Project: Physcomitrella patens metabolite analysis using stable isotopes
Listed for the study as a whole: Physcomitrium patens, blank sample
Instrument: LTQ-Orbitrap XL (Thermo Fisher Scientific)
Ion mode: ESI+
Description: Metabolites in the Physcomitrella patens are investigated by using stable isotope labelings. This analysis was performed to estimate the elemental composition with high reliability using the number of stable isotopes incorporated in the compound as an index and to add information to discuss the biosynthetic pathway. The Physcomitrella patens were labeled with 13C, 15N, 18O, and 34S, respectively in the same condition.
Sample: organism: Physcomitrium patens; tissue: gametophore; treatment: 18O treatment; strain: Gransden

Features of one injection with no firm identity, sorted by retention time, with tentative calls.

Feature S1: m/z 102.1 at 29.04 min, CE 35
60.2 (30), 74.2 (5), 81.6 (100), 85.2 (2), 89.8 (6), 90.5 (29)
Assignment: Best ion formula, uncertain: C5H12NO+. A better scan would help confirm this.

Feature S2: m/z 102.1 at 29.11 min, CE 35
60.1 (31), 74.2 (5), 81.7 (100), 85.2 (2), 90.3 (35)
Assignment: Best ion formula, uncertain: C5H12NO+. A better scan would help confirm this.

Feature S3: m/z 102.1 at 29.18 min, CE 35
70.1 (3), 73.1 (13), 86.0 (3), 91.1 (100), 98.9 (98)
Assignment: Best ion formula, uncertain: C5H12NO+. A better scan would help confirm this.

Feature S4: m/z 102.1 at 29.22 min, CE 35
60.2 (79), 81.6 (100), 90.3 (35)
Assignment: Best ion formula, uncertain: C5H12NO+. A better scan would help confirm this.

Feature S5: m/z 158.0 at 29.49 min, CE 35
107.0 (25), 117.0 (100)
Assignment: Reads as inorganic or metal-containing ion. A better scan would help confirm this.

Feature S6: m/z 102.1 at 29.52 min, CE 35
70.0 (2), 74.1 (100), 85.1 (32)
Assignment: Best ion formula, uncertain: C5H12NO+. A better scan would help confirm this.

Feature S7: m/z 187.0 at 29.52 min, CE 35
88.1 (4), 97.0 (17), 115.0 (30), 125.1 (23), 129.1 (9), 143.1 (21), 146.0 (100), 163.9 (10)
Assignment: Reads as inorganic or metal-containing ion. A better scan would help confirm this.

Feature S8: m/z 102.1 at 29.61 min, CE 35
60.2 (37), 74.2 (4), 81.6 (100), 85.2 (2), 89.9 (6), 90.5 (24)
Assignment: Best ion formula, uncertain: C5H12NO+. A better scan would help confirm this.

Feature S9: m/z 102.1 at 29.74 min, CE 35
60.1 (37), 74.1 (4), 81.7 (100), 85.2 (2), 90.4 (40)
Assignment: Best ion formula, uncertain: C5H12NO+. A better scan would help confirm this.

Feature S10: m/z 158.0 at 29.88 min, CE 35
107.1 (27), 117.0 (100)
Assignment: Reads as inorganic or metal-containing ion. A better scan would help confirm this.

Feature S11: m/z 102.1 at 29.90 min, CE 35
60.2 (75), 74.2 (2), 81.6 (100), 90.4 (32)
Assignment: Best ion formula, uncertain: C5H12NO+. A better scan would help confirm this.

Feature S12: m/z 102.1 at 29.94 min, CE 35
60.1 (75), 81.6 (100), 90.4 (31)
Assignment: Ion formula C5H12NO+; adduct and structure open. A better scan would help confirm this.

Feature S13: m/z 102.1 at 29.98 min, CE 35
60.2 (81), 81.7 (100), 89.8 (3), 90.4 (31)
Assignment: Ion formula C5H12NO+; adduct and structure open. A better scan would help confirm this.

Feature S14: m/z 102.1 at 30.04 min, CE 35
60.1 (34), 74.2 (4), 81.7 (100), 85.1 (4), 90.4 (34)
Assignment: Ion formula C5H12NO+; adduct and structure open. A better scan would help confirm this.

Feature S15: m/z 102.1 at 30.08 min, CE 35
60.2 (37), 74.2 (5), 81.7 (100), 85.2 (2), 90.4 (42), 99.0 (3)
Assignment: Ion formula C5H12NO+; adduct and structure open. A better scan would help confirm this.
